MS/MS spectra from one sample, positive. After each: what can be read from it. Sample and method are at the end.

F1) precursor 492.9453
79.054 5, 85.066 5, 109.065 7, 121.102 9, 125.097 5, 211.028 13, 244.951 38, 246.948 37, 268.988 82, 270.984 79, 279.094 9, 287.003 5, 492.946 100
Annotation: Fragments with one fitting formula: 125.097 C8H13O+, 121.102 C9H13+, 109.065 C7H9O+, 79.054 C6H7+. tR 506 s.

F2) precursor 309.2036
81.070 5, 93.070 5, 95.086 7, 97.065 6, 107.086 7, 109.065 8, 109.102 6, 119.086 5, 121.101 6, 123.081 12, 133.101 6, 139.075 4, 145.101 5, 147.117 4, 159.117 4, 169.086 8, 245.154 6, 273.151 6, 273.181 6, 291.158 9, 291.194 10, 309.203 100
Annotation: Losses from the precursor: H2O to 291.194. Fragments with one fitting formula: 109.102 C8H13+, 109.065 C7H9O+, 107.086 C8H11+, 97.065 C6H9O+, 95.086 C7H11+, 93.070 C7H9+, 81.070 C6H9+. tR 457 s.

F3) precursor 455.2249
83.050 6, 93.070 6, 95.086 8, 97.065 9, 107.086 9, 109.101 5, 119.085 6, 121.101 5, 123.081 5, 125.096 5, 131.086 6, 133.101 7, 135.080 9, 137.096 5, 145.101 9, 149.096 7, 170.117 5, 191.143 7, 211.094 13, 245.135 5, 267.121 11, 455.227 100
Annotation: Ion formula probably C21H36NaO9+. (p = 0.60). tR 472 s.
Annotated peaks: 83.050 = C5H7O+; 93.070 = C7H9+; 95.086 = C7H11+; 97.065 = C6H9O+; 107.086 = C8H11+; 109.101 = C8H13+; 119.085 = C9H11+; 121.101 = C9H13+; 123.081 = C8H11O+; 125.096 = C8H13O+; 131.086 = C10H11+; 133.101 = C10H13+; 135.080 = C9H11O+; 137.096 = C9H13O+; 145.101 = C11H13+; 149.096 = C10H13O+; 191.143 = C13H19O+; 211.094 = C9H16NaO4+; 267.121 = C12H20NaO5+; 455.227 = precursor

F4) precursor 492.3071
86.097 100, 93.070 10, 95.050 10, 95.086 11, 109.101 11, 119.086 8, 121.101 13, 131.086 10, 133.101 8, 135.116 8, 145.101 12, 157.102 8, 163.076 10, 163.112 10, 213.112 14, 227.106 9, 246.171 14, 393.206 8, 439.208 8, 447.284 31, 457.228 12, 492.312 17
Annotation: Fragments with one fitting formula: 163.112 C11H15O+, 157.102 C12H13+, 145.101 C11H13+, 133.101 C10H13+, 131.086 C10H11+, 121.101 C9H13+, 119.086 C9H11+, 109.101 C8H13+, 95.050 C6H7O+, 93.070 C7H9+, 86.097 C5H12N+. Possible markers: 86.097 (leucine or isoleucine immonium). tR 451 s.

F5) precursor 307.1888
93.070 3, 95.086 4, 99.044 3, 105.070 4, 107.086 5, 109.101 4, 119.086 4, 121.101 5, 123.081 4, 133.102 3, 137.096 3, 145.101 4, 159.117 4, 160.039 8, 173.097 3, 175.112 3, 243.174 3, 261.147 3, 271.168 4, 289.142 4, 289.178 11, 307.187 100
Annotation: Losses from the precursor: H2O to 289.178, 2 H2O to 271.168, C2H6O to 261.147, CH2O2 + H2O to 243.174. Fragments with one fitting formula: 159.117 C12H15+, 137.096 C9H13O+, 133.102 C10H13+, 123.081 C8H11O+, 121.101 C9H13+, 119.086 C9H11+, 109.101 C8H13+, 107.086 C8H11+, 105.070 C8H9+, 99.044 C5H7O2+, 95.086 C7H11+, 93.070 C7H9+. tR 476 s.

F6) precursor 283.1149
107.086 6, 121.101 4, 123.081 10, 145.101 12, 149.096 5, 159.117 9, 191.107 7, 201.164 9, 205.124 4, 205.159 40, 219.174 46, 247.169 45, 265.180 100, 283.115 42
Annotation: Composition C12H20NaO6+; not identified further. Another ion of the same compound would help confirm this. Some main peaks are unassigned, so the spectrum may be mixed. tR 457 s.

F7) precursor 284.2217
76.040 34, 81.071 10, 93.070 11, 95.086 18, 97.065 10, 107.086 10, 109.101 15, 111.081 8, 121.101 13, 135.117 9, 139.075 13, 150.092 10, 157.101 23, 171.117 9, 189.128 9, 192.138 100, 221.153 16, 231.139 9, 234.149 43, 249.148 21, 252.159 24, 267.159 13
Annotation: Ion formula probably C16H30NO3+. tR 491 s.

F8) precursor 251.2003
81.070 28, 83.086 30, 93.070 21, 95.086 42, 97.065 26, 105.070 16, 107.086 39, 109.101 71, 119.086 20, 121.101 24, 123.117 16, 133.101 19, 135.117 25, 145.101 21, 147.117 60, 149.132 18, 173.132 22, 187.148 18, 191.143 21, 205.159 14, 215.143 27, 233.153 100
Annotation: Composition C16H27O2+; not identified further. (p = 1.00). tR 518 s.
Annotated peaks: 81.070 = C6H9+; 83.086 = C6H11+; 93.070 = C7H9+; 95.086 = C7H11+; 97.065 = C6H9O+; 105.070 = C8H9+; 107.086 = C8H11+; 109.101 = C8H13+; 119.086 = C9H11+; 121.101 = C9H13+; 123.117 = C9H15+; 133.101 = C10H13+; 135.117 = C10H15+; 147.117 = C11H15+; 149.132 = C11H17+; 173.132 = C13H17+; 187.148 = C14H19+; 191.143 = C13H19O+; 205.159 = C14H21O+

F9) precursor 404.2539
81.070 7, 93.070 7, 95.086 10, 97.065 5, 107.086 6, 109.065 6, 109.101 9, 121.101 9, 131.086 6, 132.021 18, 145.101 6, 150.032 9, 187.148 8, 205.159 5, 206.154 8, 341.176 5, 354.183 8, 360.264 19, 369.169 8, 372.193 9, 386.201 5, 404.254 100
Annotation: Ion formula probably C22H34N3O4+. This scan alone may not settle the call. (p = 0.79). tR 451 s.
Annotated peaks: 81.070 = C6H9+; 93.070 = C7H9+; 95.086 = C7H11+; 97.065 = C6H9O+; 107.086 = C8H11+; 109.065 = C7H9O+; 109.101 = C8H13+; 121.101 = C9H13+; 131.086 = C10H11+; 145.101 = C11H13+; 150.032 = C8H6O3+•; 187.148 = C14H19+; 205.159 = C14H21O+; 206.154 = C13H20NO+; 360.264 = C21H34N3O2+; 404.254 = precursor

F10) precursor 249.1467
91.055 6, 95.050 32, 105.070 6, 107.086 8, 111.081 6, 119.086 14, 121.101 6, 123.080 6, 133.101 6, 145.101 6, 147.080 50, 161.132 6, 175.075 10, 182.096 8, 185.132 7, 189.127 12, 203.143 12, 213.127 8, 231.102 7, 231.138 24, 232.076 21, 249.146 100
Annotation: Ion C13H22NaO3+, likely [M+Na]+ of C13H22O3; structure open. Another ion of the same compound would help confirm this. (p = 0.81). tR 455 s.
Annotated peaks: 91.055 = C7H7+; 95.050 = C6H7O+; 105.070 = C8H9+; 107.086 = C8H11+; 111.081 = C7H11O+; 119.086 = C9H11+; 121.101 = C9H13+; 123.080 = C8H11O+; 133.101 = C10H13+; 145.101 = C11H13+; 147.080 = C10H11O+; 161.132 = C12H17+; 189.127 = C13H17O+; 249.146 = precursor

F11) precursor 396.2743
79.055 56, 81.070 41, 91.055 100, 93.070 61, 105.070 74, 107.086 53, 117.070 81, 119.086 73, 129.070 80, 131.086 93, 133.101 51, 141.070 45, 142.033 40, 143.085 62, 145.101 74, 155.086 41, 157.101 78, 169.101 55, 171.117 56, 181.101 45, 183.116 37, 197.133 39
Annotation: Ion C22H38NO5+, likely [M+NH4]+ of C22H34O5; structure open. (p = 0.88). tR 502 s.
Annotated peaks: 79.055 = C6H7+; 81.070 = C6H9+; 91.055 = C7H7+; 93.070 = C7H9+; 105.070 = C8H9+; 107.086 = C8H11+; 117.070 = C9H9+; 119.086 = C9H11+; 129.070 = C10H9+; 131.086 = C10H11+; 133.101 = C10H13+; 141.070 = C11H9+; 143.085 = C11H11+; 145.101 = C11H13+; 155.086 = C12H11+; 157.101 = C12H13+; 169.101 = C13H13+; 171.117 = C13H15+; 181.101 = C14H13+; 183.116 = C14H15+; 197.133 = C15H17+

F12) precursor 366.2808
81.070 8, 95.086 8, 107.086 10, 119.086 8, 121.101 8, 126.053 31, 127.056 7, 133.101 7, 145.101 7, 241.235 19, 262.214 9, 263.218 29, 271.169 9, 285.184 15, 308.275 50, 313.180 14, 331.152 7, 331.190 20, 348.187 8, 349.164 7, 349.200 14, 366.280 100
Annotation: Fragments with one fitting formula: 145.101 C11H13+, 133.101 C10H13+, 121.101 C9H13+, 119.086 C9H11+, 107.086 C8H11+, 95.086 C7H11+, 81.070 C6H9+. tR 514 s.

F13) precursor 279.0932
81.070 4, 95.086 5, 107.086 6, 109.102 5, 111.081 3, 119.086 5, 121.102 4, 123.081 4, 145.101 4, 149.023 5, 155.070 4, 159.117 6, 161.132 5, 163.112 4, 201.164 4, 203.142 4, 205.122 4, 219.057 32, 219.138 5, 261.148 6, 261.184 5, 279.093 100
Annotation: Ion formula probably C18H16OP+. tR 511 s.

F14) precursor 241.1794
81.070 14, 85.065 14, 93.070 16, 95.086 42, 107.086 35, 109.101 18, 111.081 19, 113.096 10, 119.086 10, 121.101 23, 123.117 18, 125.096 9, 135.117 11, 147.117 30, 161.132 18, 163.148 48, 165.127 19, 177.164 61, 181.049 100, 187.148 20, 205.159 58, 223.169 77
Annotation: Ion C14H25O3+, likely [M+H]+ of C14H24O3; structure open. (p = 0.92). tR 506 s.
Annotated peaks: 81.070 = C6H9+; 85.065 = C5H9O+; 93.070 = C7H9+; 95.086 = C7H11+; 107.086 = C8H11+; 109.101 = C8H13+; 111.081 = C7H11O+; 113.096 = C7H13O+; 119.086 = C9H11+; 121.101 = C9H13+; 123.117 = C9H15+; 125.096 = C8H13O+; 135.117 = C10H15+; 147.117 = C11H15+; 161.132 = C12H17+; 163.148 = C12H19+; 165.127 = C11H17O+; 177.164 = C13H21+; 187.148 = C14H19+; 205.159 = C14H21O+; 223.169 = C14H23O2+

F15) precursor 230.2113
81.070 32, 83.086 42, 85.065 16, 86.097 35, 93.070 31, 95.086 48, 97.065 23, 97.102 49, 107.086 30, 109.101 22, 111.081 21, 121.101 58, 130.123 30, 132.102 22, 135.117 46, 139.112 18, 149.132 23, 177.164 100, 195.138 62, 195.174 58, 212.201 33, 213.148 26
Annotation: Ion C13H28NO2+, likely [M+H]+ of C13H27NO2; structure open. Likely class: Fatty Acyls. (p = 0.77). tR 456 s.
Ranked candidates for C13H27NO2 [M+H]+: NC(=O)CCCCCCCCCCCCO (in silico), p=0.07; 13-amino-tridecanoic acid, NCCCCCCCCCCCCC(=O)O, p=0.05; 12-aminotridecanoic acid, CC(N)CCCCCCCCCCC(=O)O, p=0.05; something else, p=0.83
Annotated peaks: 81.070 = C6H9+; 83.086 = C6H11+; 85.065 = C5H9O+; 86.097 = C5H12N+; 93.070 = C7H9+; 95.086 = C7H11+; 97.065 = C6H9O+; 97.102 = C7H13+; 107.086 = C8H11+; 109.101 = C8H13+; 111.081 = C7H11O+; 121.101 = C9H13+; 130.123 = C7H16NO+; 132.102 = C6H14NO2+; 135.117 = C10H15+; 149.132 = C11H17+; 177.164 = C13H21+; 195.174 = C13H23O+; 212.201 = C13H26NO+

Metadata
Source given for the study: environmental samples
MS platform: Q Exactive
Preparation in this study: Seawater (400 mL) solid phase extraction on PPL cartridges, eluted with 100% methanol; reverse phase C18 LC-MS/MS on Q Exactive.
Method: C18 reverse phase, Q Exactive
Depth (m): 14
Material: seawater dissolved organic matter
Setting: nearshore
Extract: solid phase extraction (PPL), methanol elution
Data set: DOM samples from Aruba 2019
Tags: dissolved organic matter
